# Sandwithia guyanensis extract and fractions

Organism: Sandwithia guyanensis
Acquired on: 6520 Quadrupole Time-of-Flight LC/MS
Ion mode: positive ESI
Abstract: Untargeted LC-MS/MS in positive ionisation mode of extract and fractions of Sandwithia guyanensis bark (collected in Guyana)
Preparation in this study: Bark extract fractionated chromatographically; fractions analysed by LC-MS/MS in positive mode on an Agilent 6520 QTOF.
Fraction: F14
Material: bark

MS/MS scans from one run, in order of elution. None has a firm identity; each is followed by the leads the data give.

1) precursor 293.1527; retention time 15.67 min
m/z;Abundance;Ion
69.0336;38;C4H5O+
119.0844;29;
165.0689;31;
166.0788;28;
167.0848;29;C13H11+
179.0860;36;C14H11+
181.1009;70;C14H13+
192.0947;39;
195.1175;100;C15H15+ loss of C5H6O2
207.1157;98;
217.1019;39;C17H13+ loss of C3H8O2
219.1161;32;C17H15+ loss of C3H6O2
222.1045;36;C16H14O+•
235.1115;42;C17H15O+ loss of C3H6O
Call: Ion formula probably C20H21O2+. (p = 0.67)

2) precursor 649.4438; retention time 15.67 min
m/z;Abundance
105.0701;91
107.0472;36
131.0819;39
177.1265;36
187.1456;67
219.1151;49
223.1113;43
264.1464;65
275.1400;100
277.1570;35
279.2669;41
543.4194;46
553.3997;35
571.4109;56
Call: Fragments with one fitting formula: 131.0819 C5H11N2O2+, 105.0701 C8H9+.

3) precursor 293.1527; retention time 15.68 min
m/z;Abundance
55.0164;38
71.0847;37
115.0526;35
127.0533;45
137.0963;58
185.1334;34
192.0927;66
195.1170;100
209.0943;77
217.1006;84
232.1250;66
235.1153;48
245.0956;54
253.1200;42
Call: Ion formula probably C20H21O2+.

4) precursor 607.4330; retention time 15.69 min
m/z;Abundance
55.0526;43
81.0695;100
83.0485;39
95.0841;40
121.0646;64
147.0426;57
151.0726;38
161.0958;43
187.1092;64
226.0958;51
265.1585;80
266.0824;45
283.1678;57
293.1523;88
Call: Ion formula probably C39H59O5+. This ion alone may not settle the call.

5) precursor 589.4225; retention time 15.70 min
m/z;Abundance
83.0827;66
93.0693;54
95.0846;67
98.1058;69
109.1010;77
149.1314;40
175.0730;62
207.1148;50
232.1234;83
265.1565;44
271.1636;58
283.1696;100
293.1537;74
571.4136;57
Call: Ion formula probably C39H57O4+.

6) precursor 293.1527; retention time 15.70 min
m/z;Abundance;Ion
105.9558;31;
153.0686;47;
155.0848;40;C12H11+
179.0866;45;
183.1109;55;
193.1008;45;C15H13+
204.0915;38;
210.1049;36;C15H14O+•
217.1015;100;C17H13+ loss of C3H8O2
218.1050;49;
221.0919;47;
232.1241;72;C18H16+•
233.1318;46;C18H17+ loss of C2H4O2
235.1115;64;C17H15O+ loss of C3H6O
Call: Ion formula probably C20H21O2+. (p = 0.78)

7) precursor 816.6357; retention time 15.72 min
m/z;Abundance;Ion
45.0338;12;C2H5O+
73.0633;7;
87.0446;8;C4H7O2+
89.0605;100;C4H9O2+
97.1011;47;C7H13+
111.1186;6;
133.0865;38;C6H13O3+
177.1123;30;C8H17O4+
179.1282;8;C8H19O4+
221.1353;11;
309.1861;7;C21H25O2+
341.3384;14;
371.2252;6;
816.6466;16;precursor
Call: [M+NH4]+ of C42H86O13; a weak lead is CCCCCCCCCCCCCCCCCCOCCOCCOCCOCCOCCOCCOCCOCCOCCOCCOCCOCCO or something close to it. Likely class: Organooxygen compounds. (p = 0.52).
Chance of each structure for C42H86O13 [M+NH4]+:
- CCCCCCCCCCCCCCCCCCOCCOCCOCCOCCOCCOCCOCCOCCOCCOCCOCCOCCO: 38%
- other: 62%

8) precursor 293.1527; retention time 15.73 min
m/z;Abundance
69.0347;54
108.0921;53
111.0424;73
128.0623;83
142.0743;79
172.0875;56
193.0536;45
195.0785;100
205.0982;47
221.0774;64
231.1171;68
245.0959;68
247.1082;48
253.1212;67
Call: Ion formula probably C20H21O2+. This scan alone may not settle the call.

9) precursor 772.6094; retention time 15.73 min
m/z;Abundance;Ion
45.0338;18;C2H5O+
57.0695;14;C4H9+
71.0853;18;C5H11+
73.0650;10;C4H9O+
85.1003;11;C6H13+
87.0428;10;
89.0601;100;C4H9O2+
93.0677;11;
97.1006;15;C7H13+
133.0854;43;C6H13O3+
135.1015;9;C6H15O3+
161.1154;9;
207.0286;10;C10H7O5+
772.6078;24;precursor
Call: [M+NH4]+ of C40H82O12; a weak lead is CCCCCCCCCCCCCCCCCCOCCOCCOCCOCCOCCOCCOCCOCCOCCOCCOCCO or something close to it. (p = 0.54).
Chance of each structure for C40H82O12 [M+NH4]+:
- CCCCCCCCCCCCCCCCCCOCCOCCOCCOCCOCCOCCOCCOCCOCCOCCOCCO: 54%
- other: 46%

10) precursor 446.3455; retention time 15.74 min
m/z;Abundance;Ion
59.0494;46;C3H7O+
73.0651;39;C4H9O+
85.0653;100;C5H9O+
95.0845;9;
99.0790;17;
101.0596;27;C5H9O2+
109.0650;13;C7H9O+
113.0965;22;C7H13O+
121.0814;12;
121.0995;17;
122.1092;11;
125.0926;14;
171.1357;25;
287.2248;13;
Call: Ion formula probably C24H48NO6+. (p = 0.86).
Chance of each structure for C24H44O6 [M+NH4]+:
- Sorbitan monooleate, CCCCCCCCC=CCCCCCCCC(=O)OCC(O)C1OCC(O)C1O: 29%
- Glyceryl lactooleate, CCCCCCCCC=CCCCCCCCC(=O)OC(CO)COC(C)C(=O)O: 4%
- other: 67%

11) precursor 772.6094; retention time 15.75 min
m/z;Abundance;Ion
45.0335;37;C2H5O+
57.0699;22;C4H9+
69.0690;10;C5H9+
85.1006;9;C6H13+
89.0603;100;C4H9O2+
97.1015;9;C7H13+
127.1487;8;C9H19+
133.0857;58;C6H13O3+
155.1779;9;
177.1104;11;
211.2427;12;C15H31+
341.3415;13;C22H45O2+
755.5945;9;
756.5743;8;
Call: Ion C40H86NO12+, likely [M+NH4]+ of C40H82O12; structure open. (p = 0.74).
Chance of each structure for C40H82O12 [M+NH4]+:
- CCCCCCCCCCCCCCCCCCOCCOCCOCCOCCOCCOCCOCCOCCOCCOCCOCCO: 38%
- CCCCCCCCCCOCCOCCOCCOCCOCCOCCOCCOCCOCCOCCOCCOCCCCCCCC: 5%
- other: 57%

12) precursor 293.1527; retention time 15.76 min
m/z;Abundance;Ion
79.0527;30;
91.0554;58;
109.0293;42;C6H5O2+
121.0654;28;C8H9O+
131.0833;33;
181.1003;73;C14H13+
195.1168;100;C15H15+ loss of C5H6O2
208.1239;48;C16H16+•
209.0945;32;
211.1105;27;
217.1019;94;C17H13+ loss of C3H8O2
235.1127;46;C17H15O+ loss of C3H6O
246.1038;47;C18H14O+•
250.1328;39;
Call: Ion formula probably C20H21O2+. (p = 0.72)

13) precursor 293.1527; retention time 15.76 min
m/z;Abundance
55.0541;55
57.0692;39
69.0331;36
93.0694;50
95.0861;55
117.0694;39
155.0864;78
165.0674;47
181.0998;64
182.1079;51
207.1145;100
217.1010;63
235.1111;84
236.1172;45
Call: Ion formula probably C20H21O2+. This scan alone may not settle the call.

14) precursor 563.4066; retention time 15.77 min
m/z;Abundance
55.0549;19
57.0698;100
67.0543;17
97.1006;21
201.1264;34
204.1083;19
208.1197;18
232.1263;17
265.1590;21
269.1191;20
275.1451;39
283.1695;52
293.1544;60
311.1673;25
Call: Fragments with one fitting formula: 97.1006 C7H13+, 67.0543 C5H7+, 57.0698 C4H9+, 55.0549 C4H7+.

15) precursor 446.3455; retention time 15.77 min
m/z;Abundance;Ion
51.0178;29;
57.0342;33;C3H5O+
57.0687;21;
71.0854;69;C5H11+
73.0655;87;C4H9O+
82.0772;23;
85.0636;45;
87.0802;25;C5H11O+
95.0860;100;C7H11+
109.0631;27;
109.1007;34;C8H13+
113.0964;25;C7H13O+
125.0951;23;
167.1076;33;C10H15O2+
Call: Ion formula probably C24H48NO6+. (p = 0.85).
Chance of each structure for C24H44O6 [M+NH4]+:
- Sorbitan monooleate, CCCCCCCCC=CCCCCCCCC(=O)OCC(O)C1OCC(O)C1O: 30%
- Stearolac, CCCCCCCCCCCCCCCCCC(=O)OC(C)C(=O)OC(C)C(=O)O: 18%
- other: 52%
